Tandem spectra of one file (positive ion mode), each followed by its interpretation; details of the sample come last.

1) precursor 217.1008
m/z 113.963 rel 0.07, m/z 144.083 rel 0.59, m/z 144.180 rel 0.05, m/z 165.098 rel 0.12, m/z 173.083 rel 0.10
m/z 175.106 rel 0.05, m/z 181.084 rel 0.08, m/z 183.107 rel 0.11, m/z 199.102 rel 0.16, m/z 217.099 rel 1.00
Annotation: Ranked ion formulas (unconfirmed): C9H17N2O2S+ 0.09. tR 2.2 min.

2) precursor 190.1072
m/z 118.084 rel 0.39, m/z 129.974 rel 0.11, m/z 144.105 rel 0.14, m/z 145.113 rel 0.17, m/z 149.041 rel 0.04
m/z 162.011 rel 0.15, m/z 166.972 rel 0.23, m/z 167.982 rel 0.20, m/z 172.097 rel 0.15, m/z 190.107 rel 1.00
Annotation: Composition C8H16NO4+; not identified further. tR 2.3 min.

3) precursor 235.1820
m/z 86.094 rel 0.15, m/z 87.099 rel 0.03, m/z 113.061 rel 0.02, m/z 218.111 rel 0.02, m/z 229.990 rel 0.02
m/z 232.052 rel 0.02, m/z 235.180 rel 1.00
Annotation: Tentative composition C14H23N2O+. This scan alone may not settle the call. tR 2.3 min.

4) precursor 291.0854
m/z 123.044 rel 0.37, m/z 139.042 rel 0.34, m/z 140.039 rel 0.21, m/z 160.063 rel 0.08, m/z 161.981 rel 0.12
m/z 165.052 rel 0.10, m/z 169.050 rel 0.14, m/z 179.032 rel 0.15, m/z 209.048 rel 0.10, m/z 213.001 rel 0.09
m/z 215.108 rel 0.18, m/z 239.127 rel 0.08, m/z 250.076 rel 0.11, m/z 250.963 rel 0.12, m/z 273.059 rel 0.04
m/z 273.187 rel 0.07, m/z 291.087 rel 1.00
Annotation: C15H15O6+; most likely C15H14O6 as [M+H]+. No structure assigned. tR 2.3 min.

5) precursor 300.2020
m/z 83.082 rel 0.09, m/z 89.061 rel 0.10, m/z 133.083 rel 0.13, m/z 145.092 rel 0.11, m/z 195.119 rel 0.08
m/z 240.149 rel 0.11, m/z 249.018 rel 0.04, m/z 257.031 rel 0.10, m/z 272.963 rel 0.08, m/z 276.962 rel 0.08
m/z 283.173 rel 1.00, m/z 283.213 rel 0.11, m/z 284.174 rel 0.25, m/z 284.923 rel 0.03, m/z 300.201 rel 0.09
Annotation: Tentative composition C12H30NO7+. Another ion of the same compound would help confirm this. Estimated probability 0.86. tR 2.3 min.
Peak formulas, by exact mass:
- 89.061 = C4H9O2+
- 283.173 = C12H27O7+
- 300.201 = C12H30NO7+ precursor

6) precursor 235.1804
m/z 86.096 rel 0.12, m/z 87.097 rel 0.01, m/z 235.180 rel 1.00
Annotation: C14H23N2O+; most likely C14H22N2O as [M+H]+. No structure assigned. Estimated probability 0.98. tR 2.3 min.
Peak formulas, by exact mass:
- 86.096 = C5H12N+
- 235.180 = C14H23N2O+ precursor

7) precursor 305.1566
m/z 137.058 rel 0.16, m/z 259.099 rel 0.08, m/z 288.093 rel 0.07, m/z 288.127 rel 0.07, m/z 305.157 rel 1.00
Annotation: Composition C12H26NaO7+; not identified further. Another ion of the same compound would help confirm this. tR 2.3 min.

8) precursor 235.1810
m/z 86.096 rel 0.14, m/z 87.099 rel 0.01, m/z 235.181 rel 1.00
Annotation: C14H23N2O+; most likely C14H22N2O as [M+H]+. No structure assigned. Estimated probability 0.98. tR 2.4 min.
Peak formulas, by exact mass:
- 86.096 = C5H12N+
- 235.181 = C14H23N2O+ precursor

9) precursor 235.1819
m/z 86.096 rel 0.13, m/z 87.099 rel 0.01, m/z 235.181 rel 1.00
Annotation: C14H23N2O+; most likely C14H22N2O as [M+H]+. No structure assigned. Estimated probability 0.99. tR 2.4 min.
Peak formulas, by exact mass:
- 86.096 = C5H12N+
- 235.181 = C14H23N2O+ precursor

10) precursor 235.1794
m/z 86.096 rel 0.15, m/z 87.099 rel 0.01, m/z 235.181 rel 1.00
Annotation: C14H23N2O+; most likely C14H22N2O as [M+H]+. No structure assigned. Estimated probability 0.98. tR 2.5 min.
Peak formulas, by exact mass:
- 86.096 = C5H12N+
- 235.181 = C14H23N2O+ precursor

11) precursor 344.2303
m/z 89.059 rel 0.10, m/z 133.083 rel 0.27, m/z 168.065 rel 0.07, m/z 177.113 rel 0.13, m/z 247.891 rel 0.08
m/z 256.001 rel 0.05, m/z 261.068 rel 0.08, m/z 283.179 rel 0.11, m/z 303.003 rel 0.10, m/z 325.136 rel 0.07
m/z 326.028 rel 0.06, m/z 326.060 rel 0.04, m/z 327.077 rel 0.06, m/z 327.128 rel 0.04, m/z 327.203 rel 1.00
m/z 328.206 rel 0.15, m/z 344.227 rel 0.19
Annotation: Likely heptaethylene glycol, OCCOCCOCCOCCOCCOCCOCCO (C14H30O8, [M+NH4]+). This scan alone may not settle the call. Estimated probability 0.76. tR 2.5 min.
Peak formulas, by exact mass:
- 89.059 = C4H9O2+
- 168.065 = C8H10NO3+
- 177.113 = C8H17O4+
- 327.203 = C14H31O8+
- 344.227 = C14H34NO8+ precursor
Possible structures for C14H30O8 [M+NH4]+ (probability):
- heptaethylene glycol, OCCOCCOCCOCCOCCOCCOCCO, p=0.76
- not listed, p=0.24

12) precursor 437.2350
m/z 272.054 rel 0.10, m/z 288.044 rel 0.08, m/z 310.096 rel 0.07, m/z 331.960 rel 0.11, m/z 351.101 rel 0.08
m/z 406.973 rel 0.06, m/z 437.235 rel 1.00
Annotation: Tentative composition C18H38NaO10+. Another ion of the same compound would help confirm this. tR 2.6 min.

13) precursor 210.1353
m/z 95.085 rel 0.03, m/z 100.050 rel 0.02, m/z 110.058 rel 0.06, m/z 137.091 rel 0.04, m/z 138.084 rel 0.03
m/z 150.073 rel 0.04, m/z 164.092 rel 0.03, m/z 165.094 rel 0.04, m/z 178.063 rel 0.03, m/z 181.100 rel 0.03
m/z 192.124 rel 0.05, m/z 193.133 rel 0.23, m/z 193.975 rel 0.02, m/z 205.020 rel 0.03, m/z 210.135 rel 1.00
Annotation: Likely minoxidil, N=c1nc(N2CCCCC2)cc(N)n1O or a close isomer (C9H15N5O, [M+H]+). Class: Organonitrogen compounds. Estimated probability 0.88. tR 2.6 min.
Peak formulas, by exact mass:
- 100.050 = C3H6N3O+
- 110.058 = C4H6N4+•
- 164.092 = C7H10N5+
- 192.124 = C9H14N5+
- 193.133 = C9H15N5+•
- 210.135 = C9H16N5O+ precursor
Possible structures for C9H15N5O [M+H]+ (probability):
- minoxidil, N=c1nc(N2CCCCC2)cc(N)n1O, p=0.59
- not listed, p=0.41

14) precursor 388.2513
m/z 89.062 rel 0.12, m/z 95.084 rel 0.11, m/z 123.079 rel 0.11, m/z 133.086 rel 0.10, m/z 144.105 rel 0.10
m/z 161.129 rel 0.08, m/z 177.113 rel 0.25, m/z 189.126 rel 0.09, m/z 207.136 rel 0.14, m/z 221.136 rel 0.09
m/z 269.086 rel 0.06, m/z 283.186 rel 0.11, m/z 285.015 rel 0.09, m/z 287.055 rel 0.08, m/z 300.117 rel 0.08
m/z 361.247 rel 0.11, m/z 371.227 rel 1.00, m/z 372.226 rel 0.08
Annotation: Likely Octaethylene glycol, OCCOCCOCCOCCOCCOCCOCCOCCO (C16H34O9, [M+NH4]+). This scan alone may not settle the call. Estimated probability 0.80. tR 2.6 min.
Peak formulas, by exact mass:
- 133.086 = C6H13O3+
- 177.113 = C8H17O4+
- 189.126 = C13H17O+
- 207.136 = C13H19O2+
- 371.227 = C16H35O9+
Possible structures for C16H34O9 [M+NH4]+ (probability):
- Octaethylene glycol, OCCOCCOCCOCCOCCOCCOCCOCCO, p=0.80
- not listed, p=0.20

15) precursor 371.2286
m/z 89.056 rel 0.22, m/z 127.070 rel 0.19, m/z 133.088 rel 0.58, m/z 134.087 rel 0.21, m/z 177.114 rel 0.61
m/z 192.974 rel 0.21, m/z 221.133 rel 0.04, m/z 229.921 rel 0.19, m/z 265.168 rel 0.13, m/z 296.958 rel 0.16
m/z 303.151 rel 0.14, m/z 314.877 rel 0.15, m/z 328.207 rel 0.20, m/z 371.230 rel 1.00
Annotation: Tentative composition C16H35O9+. Some main peaks are unassigned, so the spectrum may be mixed. tR 2.6 min.

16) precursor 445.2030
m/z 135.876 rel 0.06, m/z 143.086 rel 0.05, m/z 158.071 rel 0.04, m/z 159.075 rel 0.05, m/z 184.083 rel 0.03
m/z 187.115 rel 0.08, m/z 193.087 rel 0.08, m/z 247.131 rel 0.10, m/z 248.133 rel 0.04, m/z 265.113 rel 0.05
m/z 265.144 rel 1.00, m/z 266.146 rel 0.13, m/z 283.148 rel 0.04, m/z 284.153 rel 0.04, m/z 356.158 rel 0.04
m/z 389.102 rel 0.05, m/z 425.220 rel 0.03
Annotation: C21H33O10+; most likely C21H32O10 as [M+H]+. No structure assigned. This scan alone may not settle the call. Estimated probability 0.82. tR 2.7 min.
Peak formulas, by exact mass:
- 143.086 = C11H11+
- 193.087 = C11H13O3+
- 247.131 = C15H19O3+
- 265.144 = C15H21O4+
Possible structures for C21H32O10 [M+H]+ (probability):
- dihydrophaseic acid 4-O-glucoside, CC(C=CC1(O)C2(C)COC1(C)CC(OC1OC(CO)C(O)C(O)C1O)C2)=CC(=O)O, p=0.17
- not listed, p=0.83

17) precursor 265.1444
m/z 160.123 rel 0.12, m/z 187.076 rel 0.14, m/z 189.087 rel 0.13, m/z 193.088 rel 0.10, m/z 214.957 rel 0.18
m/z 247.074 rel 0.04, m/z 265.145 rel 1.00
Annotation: Composition C15H21O4+; not identified further. This scan alone may not settle the call. tR 2.7 min.

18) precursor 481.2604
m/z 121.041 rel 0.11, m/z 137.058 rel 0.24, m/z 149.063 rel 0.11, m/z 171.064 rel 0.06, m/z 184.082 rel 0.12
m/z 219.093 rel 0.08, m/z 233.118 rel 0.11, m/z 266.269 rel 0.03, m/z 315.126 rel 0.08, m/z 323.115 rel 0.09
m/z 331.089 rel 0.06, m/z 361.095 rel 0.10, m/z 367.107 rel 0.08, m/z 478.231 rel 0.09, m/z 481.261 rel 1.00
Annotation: Tentative composition C20H42NaO11+. Another ion of the same compound would help confirm this. tR 2.7 min.

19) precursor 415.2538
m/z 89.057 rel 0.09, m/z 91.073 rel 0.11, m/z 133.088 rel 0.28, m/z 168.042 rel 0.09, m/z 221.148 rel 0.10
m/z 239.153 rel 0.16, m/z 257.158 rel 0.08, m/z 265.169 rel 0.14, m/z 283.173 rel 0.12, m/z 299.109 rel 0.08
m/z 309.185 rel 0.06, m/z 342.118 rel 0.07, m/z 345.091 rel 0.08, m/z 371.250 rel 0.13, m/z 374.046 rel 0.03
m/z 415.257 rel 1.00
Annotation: Composition C18H39O10+; not identified further. This scan alone may not settle the call. tR 2.7 min.

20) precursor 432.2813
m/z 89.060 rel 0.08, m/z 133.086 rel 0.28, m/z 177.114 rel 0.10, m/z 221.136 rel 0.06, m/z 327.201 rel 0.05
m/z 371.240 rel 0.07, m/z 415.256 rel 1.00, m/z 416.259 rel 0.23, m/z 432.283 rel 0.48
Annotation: Likely Nonaethylene glycol, OCCOCCOCCOCCOCCOCCOCCOCCOCCO (C18H38O10, [M+NH4]+). Estimated probability 0.85. tR 2.8 min.
Peak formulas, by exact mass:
- 89.060 = C4H9O2+
- 133.086 = C6H13O3+
- 177.114 = C11H15NO+•
- 327.201 = C14H31O8+
- 415.256 = C18H39O10+
- 432.283 = C18H42NO10+ precursor
Possible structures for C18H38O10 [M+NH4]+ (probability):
- Nonaethylene glycol, OCCOCCOCCOCCOCCOCCOCCOCCOCCO, p=0.85
- not listed, p=0.15

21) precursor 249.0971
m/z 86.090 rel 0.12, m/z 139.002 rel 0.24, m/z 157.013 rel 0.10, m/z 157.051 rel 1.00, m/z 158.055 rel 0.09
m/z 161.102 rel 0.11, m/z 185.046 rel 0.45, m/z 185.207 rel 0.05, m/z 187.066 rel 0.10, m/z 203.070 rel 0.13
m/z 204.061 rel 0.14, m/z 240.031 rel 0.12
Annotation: Tentative composition C10H17O7+. This scan alone may not settle the call. tR 2.8 min.

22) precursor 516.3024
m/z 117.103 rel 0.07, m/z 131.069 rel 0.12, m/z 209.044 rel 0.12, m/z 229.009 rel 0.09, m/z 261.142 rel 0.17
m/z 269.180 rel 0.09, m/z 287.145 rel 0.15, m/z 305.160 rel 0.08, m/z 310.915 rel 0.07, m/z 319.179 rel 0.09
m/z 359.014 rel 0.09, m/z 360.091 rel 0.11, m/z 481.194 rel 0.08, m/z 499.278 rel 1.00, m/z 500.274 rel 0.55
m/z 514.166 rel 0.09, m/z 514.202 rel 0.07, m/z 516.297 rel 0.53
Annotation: Mass differences fit NH3 to 499.278. Fragments with one fitting formula: 117.103 C5H13N2O+. Ranked ion formulas (unconfirmed): C23H42N5O8+ 0.17. tR 2.8 min.

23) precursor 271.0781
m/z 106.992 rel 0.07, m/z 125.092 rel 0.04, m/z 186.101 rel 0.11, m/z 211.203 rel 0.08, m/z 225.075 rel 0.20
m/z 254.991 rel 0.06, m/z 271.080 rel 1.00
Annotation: Composition C10H16NaO7+; not identified further. Another ion of the same compound would help confirm this. tR 2.8 min.

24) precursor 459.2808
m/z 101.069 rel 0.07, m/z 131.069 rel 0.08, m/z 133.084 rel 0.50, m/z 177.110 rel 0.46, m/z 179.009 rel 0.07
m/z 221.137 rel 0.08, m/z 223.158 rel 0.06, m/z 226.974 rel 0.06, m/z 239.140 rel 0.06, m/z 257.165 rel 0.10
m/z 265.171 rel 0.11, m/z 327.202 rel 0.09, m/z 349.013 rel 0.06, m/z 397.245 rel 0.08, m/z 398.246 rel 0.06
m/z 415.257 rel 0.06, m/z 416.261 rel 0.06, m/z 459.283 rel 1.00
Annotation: Composition C20H43O11+; not identified further. tR 2.8 min.

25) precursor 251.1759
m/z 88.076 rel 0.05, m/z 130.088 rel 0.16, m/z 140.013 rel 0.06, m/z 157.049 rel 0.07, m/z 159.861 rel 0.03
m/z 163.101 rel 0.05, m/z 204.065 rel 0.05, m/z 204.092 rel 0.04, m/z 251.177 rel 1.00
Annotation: Tentative composition C14H23N2O2+. This scan alone may not settle the call. tR 2.9 min.

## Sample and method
Source: Homo sapiens
Mass spectrometer: maXis
Preparation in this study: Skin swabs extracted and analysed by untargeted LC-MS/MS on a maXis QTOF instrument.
Material: skin swab
Clinical group: healthy
Title: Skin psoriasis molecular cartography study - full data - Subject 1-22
